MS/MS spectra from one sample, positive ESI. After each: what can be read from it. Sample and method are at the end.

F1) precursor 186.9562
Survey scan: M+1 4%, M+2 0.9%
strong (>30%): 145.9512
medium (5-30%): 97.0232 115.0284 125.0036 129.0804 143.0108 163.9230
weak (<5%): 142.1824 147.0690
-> Likely inorganic or metal-containing ion. This scan alone may not settle the call. Confidence 0.78. Elutes at 1182 s. CE 35.

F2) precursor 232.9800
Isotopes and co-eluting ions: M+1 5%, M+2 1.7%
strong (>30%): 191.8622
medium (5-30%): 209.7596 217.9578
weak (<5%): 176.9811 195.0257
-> Likely inorganic or metal-containing ion. This scan alone may not settle the call. Confidence 0.78. Elutes at 1182 s. CE 35.

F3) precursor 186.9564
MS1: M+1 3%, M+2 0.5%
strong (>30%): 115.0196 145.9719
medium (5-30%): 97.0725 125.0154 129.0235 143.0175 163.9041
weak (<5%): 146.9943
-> Likely inorganic or metal-containing ion. This scan alone may not settle the call. Confidence 0.78. Elutes at 1185 s. CE 35.

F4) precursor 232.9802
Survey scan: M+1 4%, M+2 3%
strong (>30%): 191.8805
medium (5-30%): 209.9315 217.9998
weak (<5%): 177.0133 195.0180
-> Likely inorganic or metal-containing ion. This scan alone may not settle the call. Confidence 0.78. Elutes at 1185 s. CE 35.

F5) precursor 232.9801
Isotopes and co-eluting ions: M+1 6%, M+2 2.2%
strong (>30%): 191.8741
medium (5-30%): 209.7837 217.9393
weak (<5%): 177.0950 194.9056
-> Likely inorganic or metal-containing ion. Confidence 0.80. Elutes at 1187 s. CE 35.

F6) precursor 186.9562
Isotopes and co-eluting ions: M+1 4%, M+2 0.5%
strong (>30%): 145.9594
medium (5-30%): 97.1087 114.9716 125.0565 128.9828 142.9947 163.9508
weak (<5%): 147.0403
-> Likely inorganic or metal-containing ion. This scan alone may not settle the call. Confidence 0.78. Elutes at 1189 s. CE 35.

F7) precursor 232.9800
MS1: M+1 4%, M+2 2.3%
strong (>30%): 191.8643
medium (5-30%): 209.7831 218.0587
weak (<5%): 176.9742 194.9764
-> Likely inorganic or metal-containing ion. This scan alone may not settle the call. Confidence 0.78. Elutes at 1190 s. CE 35.

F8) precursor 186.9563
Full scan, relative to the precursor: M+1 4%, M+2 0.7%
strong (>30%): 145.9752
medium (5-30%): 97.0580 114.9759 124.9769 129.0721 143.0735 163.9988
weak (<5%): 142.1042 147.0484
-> Likely inorganic or metal-containing ion. This scan alone may not settle the call. Confidence 0.78. Elutes at 1192 s. CE 35.

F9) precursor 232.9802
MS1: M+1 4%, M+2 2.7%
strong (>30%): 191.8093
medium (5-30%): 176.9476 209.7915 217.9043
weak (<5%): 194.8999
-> Likely inorganic or metal-containing ion. This scan alone may not settle the call. Confidence 0.78. Elutes at 1192 s. CE 35.

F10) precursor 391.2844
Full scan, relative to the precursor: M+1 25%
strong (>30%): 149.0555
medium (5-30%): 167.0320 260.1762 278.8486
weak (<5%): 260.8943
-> Tentative composition C24H39O4+. Much of the strong signal is not assigned to this ion. Elutes at 1193 s. CE 35.

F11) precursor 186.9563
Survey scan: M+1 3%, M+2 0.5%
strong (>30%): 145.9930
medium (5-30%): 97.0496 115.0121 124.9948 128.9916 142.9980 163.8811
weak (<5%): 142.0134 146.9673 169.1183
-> Likely inorganic or metal-containing ion. This scan alone may not settle the call. Confidence 0.78. Elutes at 1194 s. CE 35.

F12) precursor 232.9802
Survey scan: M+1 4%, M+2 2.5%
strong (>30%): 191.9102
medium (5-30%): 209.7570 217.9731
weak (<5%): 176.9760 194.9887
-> Likely inorganic or metal-containing ion. This scan alone may not settle the call. Confidence 0.78. Elutes at 1195 s. CE 35.

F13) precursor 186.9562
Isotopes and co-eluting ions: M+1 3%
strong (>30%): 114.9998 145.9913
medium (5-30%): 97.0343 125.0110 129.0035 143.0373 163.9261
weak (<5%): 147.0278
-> Likely inorganic or metal-containing ion. This scan alone may not settle the call. Confidence 0.78. Elutes at 1196 s. CE 35.

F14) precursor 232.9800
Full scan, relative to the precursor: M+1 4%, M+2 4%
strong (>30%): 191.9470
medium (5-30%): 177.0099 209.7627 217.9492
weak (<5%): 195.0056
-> Likely inorganic or metal-containing ion. This scan alone may not settle the call. Confidence 0.78. Elutes at 1197 s. CE 35.

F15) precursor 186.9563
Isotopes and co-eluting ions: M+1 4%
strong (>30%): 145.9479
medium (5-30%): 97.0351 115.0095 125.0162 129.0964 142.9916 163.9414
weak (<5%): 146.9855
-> Likely inorganic or metal-containing ion. This scan alone may not settle the call. Confidence 0.78. Elutes at 1199 s. CE 35.

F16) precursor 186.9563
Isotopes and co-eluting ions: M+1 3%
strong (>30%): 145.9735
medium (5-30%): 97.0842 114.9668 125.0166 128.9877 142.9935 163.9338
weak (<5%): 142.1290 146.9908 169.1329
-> Likely inorganic or metal-containing ion. This scan alone may not settle the call. Confidence 0.78. Elutes at 1201 s. CE 35.

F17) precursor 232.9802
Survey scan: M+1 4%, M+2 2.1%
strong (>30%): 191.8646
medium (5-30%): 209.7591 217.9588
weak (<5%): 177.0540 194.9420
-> Likely inorganic or metal-containing ion. This scan alone may not settle the call. Confidence 0.78. Elutes at 1202 s. CE 35.

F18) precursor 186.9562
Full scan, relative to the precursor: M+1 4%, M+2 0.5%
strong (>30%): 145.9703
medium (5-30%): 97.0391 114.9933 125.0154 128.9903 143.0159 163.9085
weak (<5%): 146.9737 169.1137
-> Likely inorganic or metal-containing ion. This scan alone may not settle the call. Confidence 0.78. Elutes at 1204 s. CE 35.

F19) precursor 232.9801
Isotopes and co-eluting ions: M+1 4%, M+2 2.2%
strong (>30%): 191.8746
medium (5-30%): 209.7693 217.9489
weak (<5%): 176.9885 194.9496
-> Likely inorganic or metal-containing ion. This scan alone may not settle the call. Confidence 0.78. Elutes at 1205 s. CE 35.

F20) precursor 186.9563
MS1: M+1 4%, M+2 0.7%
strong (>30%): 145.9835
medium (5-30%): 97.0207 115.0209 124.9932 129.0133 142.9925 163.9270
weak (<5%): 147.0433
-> Likely inorganic or metal-containing ion. This scan alone may not settle the call. Confidence 0.78. Elutes at 1206 s. CE 35.

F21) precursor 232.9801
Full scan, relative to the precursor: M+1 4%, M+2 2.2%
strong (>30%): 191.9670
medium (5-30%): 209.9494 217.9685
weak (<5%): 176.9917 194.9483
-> Likely inorganic or metal-containing ion. Confidence 0.65. Elutes at 1209 s. CE 35.

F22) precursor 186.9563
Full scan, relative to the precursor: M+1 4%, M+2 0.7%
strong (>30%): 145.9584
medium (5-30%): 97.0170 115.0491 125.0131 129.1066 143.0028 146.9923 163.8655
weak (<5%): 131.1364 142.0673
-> Likely inorganic or metal-containing ion. This scan alone may not settle the call. Confidence 0.78. Elutes at 1211 s. CE 35.

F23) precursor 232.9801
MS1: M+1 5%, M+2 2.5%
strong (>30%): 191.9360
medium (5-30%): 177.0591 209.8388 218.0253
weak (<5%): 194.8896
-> Likely inorganic or metal-containing ion. This scan alone may not settle the call. Confidence 0.78. Elutes at 1211 s. CE 35.

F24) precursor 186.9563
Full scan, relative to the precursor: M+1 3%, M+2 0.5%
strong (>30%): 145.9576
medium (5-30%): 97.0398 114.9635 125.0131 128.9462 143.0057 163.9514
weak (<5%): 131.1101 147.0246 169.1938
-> Likely inorganic or metal-containing ion. This scan alone may not settle the call. Confidence 0.78. Elutes at 1213 s. CE 35.

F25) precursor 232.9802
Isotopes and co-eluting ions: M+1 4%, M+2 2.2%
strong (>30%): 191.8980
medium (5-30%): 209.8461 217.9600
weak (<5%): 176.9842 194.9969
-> Likely inorganic or metal-containing ion. Confidence 0.80. Elutes at 1214 s. CE 35.

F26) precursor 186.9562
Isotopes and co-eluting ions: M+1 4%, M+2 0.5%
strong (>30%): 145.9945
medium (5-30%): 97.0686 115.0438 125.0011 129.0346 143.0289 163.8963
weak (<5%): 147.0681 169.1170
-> Likely inorganic or metal-containing ion. This scan alone may not settle the call. Confidence 0.78. Elutes at 1215 s. CE 35.

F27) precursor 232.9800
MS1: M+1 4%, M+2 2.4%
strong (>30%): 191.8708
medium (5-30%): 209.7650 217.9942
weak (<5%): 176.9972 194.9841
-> Likely inorganic or metal-containing ion. Confidence 0.65. Elutes at 1216 s. CE 35.

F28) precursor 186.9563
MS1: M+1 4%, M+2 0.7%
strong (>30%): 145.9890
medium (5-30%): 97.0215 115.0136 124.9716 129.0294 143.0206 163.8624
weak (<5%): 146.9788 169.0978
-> Likely inorganic or metal-containing ion. This scan alone may not settle the call. Confidence 0.78. Elutes at 1218 s. CE 35.

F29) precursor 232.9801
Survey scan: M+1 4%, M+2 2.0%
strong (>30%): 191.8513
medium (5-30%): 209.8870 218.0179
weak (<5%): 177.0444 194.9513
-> Likely inorganic or metal-containing ion. Confidence 0.80. Elutes at 1219 s. CE 35.

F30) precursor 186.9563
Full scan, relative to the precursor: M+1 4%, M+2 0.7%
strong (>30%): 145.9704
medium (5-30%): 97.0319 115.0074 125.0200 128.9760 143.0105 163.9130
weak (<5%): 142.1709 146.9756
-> Likely inorganic or metal-containing ion. This scan alone may not settle the call. Confidence 0.78. Elutes at 1220 s. CE 35.

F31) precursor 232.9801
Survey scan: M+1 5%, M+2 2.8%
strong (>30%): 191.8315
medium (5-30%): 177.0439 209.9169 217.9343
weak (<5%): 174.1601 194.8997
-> Likely inorganic or metal-containing ion. Confidence 0.65. Elutes at 1221 s. CE 35.

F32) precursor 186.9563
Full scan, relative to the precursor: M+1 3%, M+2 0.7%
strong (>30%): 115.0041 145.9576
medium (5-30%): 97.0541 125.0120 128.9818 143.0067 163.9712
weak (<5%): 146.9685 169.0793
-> Likely inorganic or metal-containing ion. This scan alone may not settle the call. Confidence 0.78. Elutes at 1222 s. CE 35.

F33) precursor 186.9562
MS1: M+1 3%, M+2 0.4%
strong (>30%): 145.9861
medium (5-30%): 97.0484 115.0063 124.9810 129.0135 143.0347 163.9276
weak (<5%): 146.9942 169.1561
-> Likely inorganic or metal-containing ion. This scan alone may not settle the call. Confidence 0.78. Elutes at 1225 s. CE 35.

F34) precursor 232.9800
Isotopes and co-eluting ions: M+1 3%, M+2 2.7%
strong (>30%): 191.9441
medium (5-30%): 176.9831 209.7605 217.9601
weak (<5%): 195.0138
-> Likely inorganic or metal-containing ion. This scan alone may not settle the call. Confidence 0.78. Elutes at 1226 s. CE 35.

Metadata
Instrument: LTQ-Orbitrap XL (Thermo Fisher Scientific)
Run details: a blank or control run
Study: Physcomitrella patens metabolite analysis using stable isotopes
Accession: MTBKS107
